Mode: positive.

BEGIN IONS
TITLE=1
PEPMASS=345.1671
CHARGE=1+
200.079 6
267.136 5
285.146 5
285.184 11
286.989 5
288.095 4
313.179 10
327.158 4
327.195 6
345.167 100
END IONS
Best ion formula, uncertain: C18H26NaO5+. Eluted at 9.2 min.

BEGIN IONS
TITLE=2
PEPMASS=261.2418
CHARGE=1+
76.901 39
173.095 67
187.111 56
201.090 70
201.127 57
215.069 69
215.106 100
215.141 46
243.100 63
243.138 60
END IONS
Best ion formula, uncertain: C15H33O3+. This spectrum alone may not be enough to confirm it. Eluted at 0.7 min.

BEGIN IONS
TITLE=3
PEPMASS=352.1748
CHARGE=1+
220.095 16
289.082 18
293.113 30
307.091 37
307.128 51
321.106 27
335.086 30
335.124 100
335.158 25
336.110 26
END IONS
Reads as metal adduct ion. A better scan would help confirm this. Eluted at 0.7 min.

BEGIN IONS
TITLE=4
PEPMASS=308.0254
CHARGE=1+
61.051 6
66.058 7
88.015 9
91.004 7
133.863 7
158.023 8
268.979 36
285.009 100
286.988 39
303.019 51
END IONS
Reads as siloxane background ion. Eluted at 11.1 min.

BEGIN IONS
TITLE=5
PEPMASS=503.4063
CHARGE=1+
109.101 2 C8H13+
123.041 3 C5H8NaO2+
167.055 4
299.062 4
415.389 13 C27H52NaO+ loss of C3H4O3
441.405 4 C29H54NaO+ loss of CH2O3
445.366 5
457.404 3
485.395 15 C30H54NaO3+ loss of H2O
503.408 100 precursor
END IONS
Likely formula C30H56O4 ([M+Na]+, ion C30H56NaO4+). Eluted at 11.2 min.

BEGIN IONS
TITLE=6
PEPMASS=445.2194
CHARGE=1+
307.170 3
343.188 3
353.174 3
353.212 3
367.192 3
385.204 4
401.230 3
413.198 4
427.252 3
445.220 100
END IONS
Best ion formula, uncertain: C23H34NaO7+. Eluted at 8.9 min.

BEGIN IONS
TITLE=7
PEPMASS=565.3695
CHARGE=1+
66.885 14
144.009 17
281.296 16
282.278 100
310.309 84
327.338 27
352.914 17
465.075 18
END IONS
Candidate ion formulas, none certain: C27H53N2O10+ (43% of fragment height). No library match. Eluted at 10.1 min.

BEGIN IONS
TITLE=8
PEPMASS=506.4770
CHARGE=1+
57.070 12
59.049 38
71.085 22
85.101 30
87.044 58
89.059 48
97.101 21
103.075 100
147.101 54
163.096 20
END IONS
Fragments with one fitting formula: 163.096 C7H15O4+, 147.101 C7H15O3+, 103.075 C5H11O2+, 97.101 C7H13+, 89.059 C4H9O2+, 87.044 C4H7O2+, 85.101 C6H13+, 71.085 C5H11+, 59.049 C3H7O+, 57.070 C4H9+. No confident formula. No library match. Eluted at 10.9 min.

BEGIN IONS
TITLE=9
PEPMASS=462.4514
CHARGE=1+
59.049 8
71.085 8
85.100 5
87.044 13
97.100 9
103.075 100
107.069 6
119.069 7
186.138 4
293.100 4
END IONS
Fragments with one fitting formula: 119.069 C5H11O3+, 107.069 C4H11O3+, 103.075 C5H11O2+, 97.100 C7H13+, 87.044 C4H7O2+, 85.100 C6H13+, 71.085 C5H11+, 59.049 C3H7O+. No confident formula. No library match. Eluted at 11.4 min.

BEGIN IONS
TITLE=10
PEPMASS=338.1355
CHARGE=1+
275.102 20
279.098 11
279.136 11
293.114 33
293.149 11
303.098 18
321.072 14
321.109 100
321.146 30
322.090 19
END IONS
Mass differences fit NH3 to 321.109, H2O + NH3 to 303.098, CH3NO to 293.114. No confident formula. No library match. Eluted at 0.9 min.

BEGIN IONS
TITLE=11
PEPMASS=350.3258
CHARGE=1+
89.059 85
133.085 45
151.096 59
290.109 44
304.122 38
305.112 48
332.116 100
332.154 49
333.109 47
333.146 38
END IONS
Best ion formula, uncertain: C19H44NO4+. Eluted at 0.7 min.

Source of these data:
Source given for the study: environmental samples
MS platform: Q Exactive
Study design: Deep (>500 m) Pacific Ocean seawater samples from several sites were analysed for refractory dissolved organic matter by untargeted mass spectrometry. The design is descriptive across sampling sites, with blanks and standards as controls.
Setting: Station M, Pacific, deep water (>500 m)
Material: deep seawater dissolved organic matter
Project: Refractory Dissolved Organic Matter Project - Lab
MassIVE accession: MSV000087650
